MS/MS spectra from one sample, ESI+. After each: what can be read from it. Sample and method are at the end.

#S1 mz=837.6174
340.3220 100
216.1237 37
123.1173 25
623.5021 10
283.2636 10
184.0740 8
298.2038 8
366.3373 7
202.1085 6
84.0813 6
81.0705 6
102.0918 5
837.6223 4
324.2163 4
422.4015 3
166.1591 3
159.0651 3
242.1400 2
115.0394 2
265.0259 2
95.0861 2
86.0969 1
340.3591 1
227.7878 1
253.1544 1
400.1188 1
Small ions: 123.1173 C9H15+, 84.0813 C5H10N+, 81.0705 C6H9+. It comes off at 791 s.

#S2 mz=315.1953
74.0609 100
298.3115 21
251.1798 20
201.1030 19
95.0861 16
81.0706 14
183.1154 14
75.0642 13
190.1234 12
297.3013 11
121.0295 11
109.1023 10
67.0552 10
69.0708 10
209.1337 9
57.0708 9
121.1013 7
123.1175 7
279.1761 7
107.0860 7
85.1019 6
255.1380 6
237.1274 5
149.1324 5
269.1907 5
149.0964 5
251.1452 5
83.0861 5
Composition C20H27O3+; not identified further. Much of the strong signal is not assigned to this ion. It comes off at 789 s.

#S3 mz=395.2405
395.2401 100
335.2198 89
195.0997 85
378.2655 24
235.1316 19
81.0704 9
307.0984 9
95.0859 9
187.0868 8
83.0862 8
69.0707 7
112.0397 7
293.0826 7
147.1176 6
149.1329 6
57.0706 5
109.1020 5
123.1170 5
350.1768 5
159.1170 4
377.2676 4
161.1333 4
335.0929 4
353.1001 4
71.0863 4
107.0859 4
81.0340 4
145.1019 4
Likely formula C20H36O6 ([M+Na]+, ion C20H36NaO6+). (p = 0.82). It comes off at 791 s.
Peak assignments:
- 57.0706 C4H9+
- 69.0707 C5H9+
- 71.0863 C5H11+
- 81.0340 C5H5O+
- 81.0704 C6H9+
- 83.0862 C6H11+
- 95.0859 C7H11+
- 107.0859 C8H11+
- 109.1020 C8H13+
- 123.1170 C9H15+
- 147.1176 C11H15+
- 149.1329 C11H17+
- 159.1170 C12H15+
- 161.1333 C12H17+
- 195.0997 C9H16NaO3+
- 235.1316 C12H20NaO3+
- 335.2198 C18H32NaO4+ (loss of C2H4O2)
- 395.2401 C20H36NaO6+ precursor

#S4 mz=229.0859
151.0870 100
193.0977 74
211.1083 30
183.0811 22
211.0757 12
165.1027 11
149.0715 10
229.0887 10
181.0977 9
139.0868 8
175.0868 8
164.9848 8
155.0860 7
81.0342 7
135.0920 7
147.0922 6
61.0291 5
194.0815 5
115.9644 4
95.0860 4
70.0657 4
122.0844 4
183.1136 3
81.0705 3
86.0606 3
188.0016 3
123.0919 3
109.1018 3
Best ion formula, uncertain: C14H13O3+. It comes off at 789 s.

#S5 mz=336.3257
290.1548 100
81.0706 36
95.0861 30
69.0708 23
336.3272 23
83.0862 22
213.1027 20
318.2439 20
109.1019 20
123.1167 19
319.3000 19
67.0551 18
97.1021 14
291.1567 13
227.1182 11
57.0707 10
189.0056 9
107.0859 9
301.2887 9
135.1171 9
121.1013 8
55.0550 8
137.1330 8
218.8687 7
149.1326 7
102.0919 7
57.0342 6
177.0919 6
Best ion formula, uncertain: C22H42NO+. (p = 0.58). It comes off at 788 s.
Peak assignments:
- 55.0550 C4H7+
- 57.0342 C3H5O+
- 57.0707 C4H9+
- 67.0551 C5H7+
- 69.0708 C5H9+
- 81.0706 C6H9+
- 83.0862 C6H11+
- 95.0861 C7H11+
- 97.1021 C7H13+
- 102.0919 C5H12NO+
- 107.0859 C8H11+
- 109.1019 C8H13+
- 121.1013 C9H13+
- 123.1167 C9H15+
- 135.1171 C10H15+
- 137.1330 C10H17+
- 149.1326 C11H17+
- 319.3000 C22H39O+ (loss of NH3)
- 336.3272 C22H42NO+ precursor

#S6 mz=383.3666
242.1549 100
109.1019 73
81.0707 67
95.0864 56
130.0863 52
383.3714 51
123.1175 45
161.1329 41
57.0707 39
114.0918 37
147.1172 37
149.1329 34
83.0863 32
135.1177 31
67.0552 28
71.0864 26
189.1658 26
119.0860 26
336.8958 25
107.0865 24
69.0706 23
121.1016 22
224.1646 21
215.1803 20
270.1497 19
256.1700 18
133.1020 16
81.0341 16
Composition C28H47+; not identified further. Likely class: Steroids and steroid derivatives. This scan alone may not settle the call. (p = 0.94). It comes off at 788 s.
Chance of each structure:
- 0.21 Campesterol, CC(C)C(C)CCC(C)C1CCC2C3CC=C4CC(O)CCC4(C)C3CCC12C as [M+H-H2O]+
- 0.03 6alpha-hydroxycampestanol, CC(C)C(C)CCC(C)C1CCC2C3CC(O)C4CC(O)CCC4(C)C3CCC12C as [M+H-2H2O]+
- 0.76 none of these
Peak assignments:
- 57.0707 C4H9+
- 67.0552 C5H7+
- 69.0706 C5H9+
- 71.0864 C5H11+
- 81.0707 C6H9+
- 83.0863 C6H11+
- 95.0864 C7H11+
- 107.0865 C8H11+
- 109.1019 C8H13+
- 119.0860 C9H11+
- 121.1016 C9H13+
- 123.1175 C9H15+
- 133.1020 C10H13+
- 135.1177 C10H15+
- 147.1172 C11H15+
- 149.1329 C11H17+
- 161.1329 C12H17+
- 215.1803 C16H23+
- 383.3714 C28H47+ precursor

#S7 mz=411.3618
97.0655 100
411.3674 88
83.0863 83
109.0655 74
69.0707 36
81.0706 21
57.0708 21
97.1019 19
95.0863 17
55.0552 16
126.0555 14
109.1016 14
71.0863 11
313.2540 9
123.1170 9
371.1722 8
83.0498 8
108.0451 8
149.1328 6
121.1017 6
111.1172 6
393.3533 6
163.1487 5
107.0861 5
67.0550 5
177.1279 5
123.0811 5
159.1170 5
Formula candidates: C29H47O+ 0.93. Under C29H47O+: main product ions: 393.3533 C29H45+, 313.2540 C22H33O+, 177.1279 C12H17O+, 163.1487 C12H19+, 159.1170 C12H15+, 149.1328 C11H17+, 123.1170 C9H15+, 123.0811 C8H11O+, 121.1017 C9H13+, 111.1172 C8H15+, 109.1016 C8H13+, 109.0655 C7H9O+, 107.0861 C8H11+, 97.1019 C7H13+, 97.0655 C6H9O+, 95.0863 C7H11+, 83.0863 C6H11+, 83.0498 C5H7O+, 81.0706 C6H9+, 71.0863 C5H11+, 69.0707 C5H9+, 67.0550 C5H7+, 57.0708 C4H9+, 55.0552 C4H7+. It comes off at 788 s.

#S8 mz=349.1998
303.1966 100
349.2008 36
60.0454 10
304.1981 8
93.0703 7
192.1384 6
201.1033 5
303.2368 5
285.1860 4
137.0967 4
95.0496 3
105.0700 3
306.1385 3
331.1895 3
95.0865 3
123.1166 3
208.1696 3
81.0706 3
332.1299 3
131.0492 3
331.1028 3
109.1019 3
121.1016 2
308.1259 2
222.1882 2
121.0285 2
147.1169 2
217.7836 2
Likely formula C20H28O5 ([M+H]+, ion C20H29O5+). (p = 0.73). It comes off at 791 s.
Peak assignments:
- 93.0703 C7H9+
- 137.0967 C9H13O+
- 285.1860 C19H25O2+ (loss of CH2O2 + H2O)
- 303.1966 C19H27O3+ (loss of CH2O2)
- 349.2008 C20H29O5+ precursor

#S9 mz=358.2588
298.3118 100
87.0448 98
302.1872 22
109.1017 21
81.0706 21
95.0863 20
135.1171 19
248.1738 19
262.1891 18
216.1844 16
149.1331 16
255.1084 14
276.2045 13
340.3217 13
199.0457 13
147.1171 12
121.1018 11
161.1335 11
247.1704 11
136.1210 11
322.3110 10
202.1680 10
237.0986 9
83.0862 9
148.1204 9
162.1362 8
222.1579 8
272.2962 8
Best ion formula, uncertain: C19H36NO5+. It comes off at 790 s.

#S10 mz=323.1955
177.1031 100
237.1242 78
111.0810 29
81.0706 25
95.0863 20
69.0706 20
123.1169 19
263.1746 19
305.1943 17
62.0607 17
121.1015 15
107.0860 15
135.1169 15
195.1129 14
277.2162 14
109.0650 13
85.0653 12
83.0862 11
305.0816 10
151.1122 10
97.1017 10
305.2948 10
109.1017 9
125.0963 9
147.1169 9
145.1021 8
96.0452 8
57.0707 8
Best ion formula, uncertain: C17H27N2O4+. Another ion of the same compound would help confirm this. (p = 0.65). It comes off at 789 s.
Peak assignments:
- 57.0707 C4H9+
- 62.0607 C2H8NO+
- 69.0706 C5H9+
- 81.0706 C6H9+
- 83.0862 C6H11+
- 85.0653 C5H9O+
- 95.0863 C7H11+
- 96.0452 C5H6NO+
- 97.1017 C7H13+
- 107.0860 C8H11+
- 109.0650 C7H9O+
- 109.1017 C8H13+
- 111.0810 C7H11O+
- 121.1015 C9H13+
- 123.1169 C9H15+
- 125.0963 C8H13O+
- 135.1169 C10H15+
- 145.1021 C11H13+
- 147.1169 C11H15+
- 151.1122 C10H15O+
- 177.1031 C10H13N2O+
- 195.1129 C10H15N2O2+
- 237.1242 C12H17N2O3+ (loss of C5H10O)

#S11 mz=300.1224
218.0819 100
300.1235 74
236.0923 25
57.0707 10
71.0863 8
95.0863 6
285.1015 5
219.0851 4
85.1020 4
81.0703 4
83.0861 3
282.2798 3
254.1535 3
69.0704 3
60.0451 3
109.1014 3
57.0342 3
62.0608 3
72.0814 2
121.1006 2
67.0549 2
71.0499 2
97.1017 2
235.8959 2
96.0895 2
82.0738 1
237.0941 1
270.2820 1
Best ion formula, uncertain: C17H18NO4+. This spectrum alone may not be enough to confirm it. (p = 0.66). It comes off at 791 s.
Peak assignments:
- 57.0707 C4H9+
- 71.0863 C5H11+
- 81.0703 C6H9+
- 95.0863 C7H11+
- 218.0819 C12H12NO3+ (loss of C5H6O)
- 236.0923 C12H14NO4+ (loss of C5H4)
- 300.1235 C17H18NO4+ precursor

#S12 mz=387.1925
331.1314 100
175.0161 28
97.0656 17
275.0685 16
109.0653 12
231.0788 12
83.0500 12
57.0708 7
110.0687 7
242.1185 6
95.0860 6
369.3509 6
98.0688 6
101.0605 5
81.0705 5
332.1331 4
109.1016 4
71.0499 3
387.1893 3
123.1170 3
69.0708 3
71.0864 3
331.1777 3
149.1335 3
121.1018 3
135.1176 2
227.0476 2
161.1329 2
Best ion formula, uncertain: C21H27N2O5+. This scan alone may not settle the call. (p = 0.68). It comes off at 789 s.
Peak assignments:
- 57.0708 C4H9+
- 81.0705 C6H9+
- 83.0500 C5H7O+
- 95.0860 C7H11+
- 97.0656 C6H9O+
- 101.0605 C5H9O2+
- 109.0653 C7H9O+
- 242.1185 C15H16NO2+
- 275.0685 C13H11N2O5+
- 331.1314 C17H19N2O5+ (loss of C4H8)
- 387.1893 C21H27N2O5+ precursor

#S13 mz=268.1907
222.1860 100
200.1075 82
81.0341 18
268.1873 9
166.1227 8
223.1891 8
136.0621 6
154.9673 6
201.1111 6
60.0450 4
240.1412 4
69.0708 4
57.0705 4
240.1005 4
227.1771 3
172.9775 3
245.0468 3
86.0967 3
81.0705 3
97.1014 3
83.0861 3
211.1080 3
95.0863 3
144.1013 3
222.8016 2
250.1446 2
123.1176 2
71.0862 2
Likely formula C15H25NO3 ([M+H]+, ion C15H26NO3+). (p = 0.81). It comes off at 789 s.
Peak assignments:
- 60.0450 C2H6NO+
- 69.0708 C5H9+
- 81.0341 C5H5O+
- 166.1227 C10H16NO+
- 222.1860 C14H24NO+ (loss of CH2O2)

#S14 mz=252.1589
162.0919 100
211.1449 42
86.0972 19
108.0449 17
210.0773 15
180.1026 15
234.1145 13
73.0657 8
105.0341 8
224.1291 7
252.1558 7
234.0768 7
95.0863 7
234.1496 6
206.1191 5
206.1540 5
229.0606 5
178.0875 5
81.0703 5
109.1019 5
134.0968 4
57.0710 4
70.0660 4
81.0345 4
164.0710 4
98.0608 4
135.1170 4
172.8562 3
Likely formula C14H21NO3 ([M+H]+, ion C14H22NO3+). (p = 0.78). It comes off at 790 s.
Chance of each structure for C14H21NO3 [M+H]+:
- 0.10 Fusaricate I, CCCCc1ccc(C(=O)OC(C)C(C)O)nc1
- 0.90 none of these
Peak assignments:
- 57.0710 C4H9+
- 73.0657 C4H9O+
- 81.0703 C6H9+
- 86.0972 C5H12N+
- 95.0863 C7H11+
- 105.0341 C7H5O+
- 108.0449 C6H6NO+
- 109.1019 C8H13+
- 134.0968 C9H12N+
- 162.0919 C10H12NO+ (loss of C4H10O2)
- 178.0875 C10H12NO2+ (loss of C4H10O)
- 180.1026 C10H14NO2+ (loss of C4H8O)
- 206.1191 C12H16NO2+ (loss of C2H6O)
- 206.1540 C13H20NO+ (loss of CH2O2)
- 224.1291 C12H18NO3+ (loss of C2H4)
- 234.1496 C14H20NO2+ (loss of H2O)

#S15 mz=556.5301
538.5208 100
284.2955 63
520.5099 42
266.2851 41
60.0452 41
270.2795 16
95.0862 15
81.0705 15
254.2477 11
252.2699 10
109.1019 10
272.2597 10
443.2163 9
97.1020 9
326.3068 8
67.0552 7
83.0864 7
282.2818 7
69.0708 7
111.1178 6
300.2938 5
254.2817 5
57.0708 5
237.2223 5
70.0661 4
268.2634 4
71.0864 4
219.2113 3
Probably Cer 34:0;O3, C34H69NO4, as [M+H]+. (p = 0.89). It comes off at 789 s.
Peak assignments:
- 57.0708 C4H9+
- 60.0452 C2H6NO+
- 67.0552 C5H7+
- 69.0708 C5H9+
- 81.0705 C6H9+
- 83.0864 C6H11+
- 95.0862 C7H11+
- 97.1020 C7H13+
- 109.1019 C8H13+
- 111.1178 C8H15+
- 237.2223 C16H29O+
- 252.2699 C17H34N+
- 266.2851 C18H36N+
- 270.2795 C17H36NO+
- 272.2597 C16H34NO2+
- 284.2955 C18H38NO+
- 326.3068 C20H40NO2+
- 520.5099 C34H66NO2+ (loss of 2 H2O)
- 538.5208 C34H68NO3+ (loss of H2O)

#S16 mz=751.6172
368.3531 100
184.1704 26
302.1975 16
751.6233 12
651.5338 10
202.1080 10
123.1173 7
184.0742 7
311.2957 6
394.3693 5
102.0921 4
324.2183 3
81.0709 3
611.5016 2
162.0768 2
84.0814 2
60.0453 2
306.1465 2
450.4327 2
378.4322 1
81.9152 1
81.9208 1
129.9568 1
Small ions: 123.1173 C9H15+. Formula candidates: C44H83N2O7+ 0.09. It comes off at 791 s.

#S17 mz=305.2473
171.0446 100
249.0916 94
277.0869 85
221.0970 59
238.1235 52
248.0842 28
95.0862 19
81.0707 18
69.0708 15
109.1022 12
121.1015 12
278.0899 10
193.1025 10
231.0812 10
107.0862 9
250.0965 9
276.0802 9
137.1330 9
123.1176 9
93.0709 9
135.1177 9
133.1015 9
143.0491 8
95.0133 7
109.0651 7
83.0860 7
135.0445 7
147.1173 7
Composition C20H33O2+; not identified further. Another ion of the same compound would help confirm this. Much of the strong signal is not assigned to this ion. It comes off at 791 s.

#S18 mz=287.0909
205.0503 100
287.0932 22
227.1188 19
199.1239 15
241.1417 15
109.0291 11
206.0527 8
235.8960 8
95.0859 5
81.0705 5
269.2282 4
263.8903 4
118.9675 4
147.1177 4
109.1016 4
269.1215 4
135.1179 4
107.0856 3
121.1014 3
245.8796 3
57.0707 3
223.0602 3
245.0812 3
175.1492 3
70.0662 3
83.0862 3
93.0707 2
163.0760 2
Best ion formula, uncertain: C16H15O5+. This spectrum alone may not be enough to confirm it. (p = 0.60). It comes off at 791 s.
Peak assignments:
- 81.0705 C6H9+
- 109.0291 C6H5O2+
- 205.0503 C11H9O4+ (loss of C5H6O)
- 287.0932 C16H15O5+ precursor

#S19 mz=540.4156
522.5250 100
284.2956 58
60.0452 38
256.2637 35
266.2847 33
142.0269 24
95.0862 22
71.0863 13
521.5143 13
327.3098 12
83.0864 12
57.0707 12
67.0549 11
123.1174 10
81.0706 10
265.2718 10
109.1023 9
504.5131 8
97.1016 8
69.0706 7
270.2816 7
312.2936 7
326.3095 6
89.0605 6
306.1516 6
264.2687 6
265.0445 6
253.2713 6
Best ion formula, uncertain: C31H59NO4P+. (p = 0.53). It comes off at 788 s.
Chance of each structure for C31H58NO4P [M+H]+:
- 0.14 CCC(CCC(C)C1CCC2C3CCC4CC(OP(=O)(O)OCCN)CCC4(C)C3CCC12C)C(C)C
- 0.86 none of these
Peak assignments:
- 57.0707 C4H9+
- 60.0452 C2H6NO+
- 67.0549 C5H7+
- 69.0706 C5H9+
- 71.0863 C5H11+
- 81.0706 C6H9+
- 83.0864 C6H11+
- 95.0862 C7H11+
- 97.1016 C7H13+
- 109.1023 C8H13+
- 123.1174 C9H15+
- 142.0269 C2H9NO4P+
- 256.2637 C16H34NO+
- 264.2687 C18H34N+
- 266.2847 C18H36N+
- 284.2956 C18H38NO+

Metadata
Source given for the study: cereal vinegar sediment (food)
MS platform: Q Exactive HF-X
Study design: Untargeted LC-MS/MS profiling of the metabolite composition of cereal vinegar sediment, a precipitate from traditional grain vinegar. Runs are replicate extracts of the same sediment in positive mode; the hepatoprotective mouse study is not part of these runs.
Material: cereal vinegar sediment
Extract: 80% methanol
Method: positive mode, HSS T3, Q Exactive HF-X
Project: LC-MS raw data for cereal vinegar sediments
